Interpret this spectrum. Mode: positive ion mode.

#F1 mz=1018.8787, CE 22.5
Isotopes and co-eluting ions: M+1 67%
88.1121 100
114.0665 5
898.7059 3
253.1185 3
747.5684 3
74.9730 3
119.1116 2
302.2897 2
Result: Tentative composition C66H116NO6+. Retention time: 14.0 min.

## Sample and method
Sample origin: Homo sapiens
Mass spectrometer: Thermo Q Exactive Orbitrap
Sample: strain: HepG2; material: HepG2 cells; method: Reversed phase; Acquity CSH C18 (100 x 2.1mm, 1.7um); time: 24 h; treatment: desaturase inhibitor; variable: SDC_i
Title: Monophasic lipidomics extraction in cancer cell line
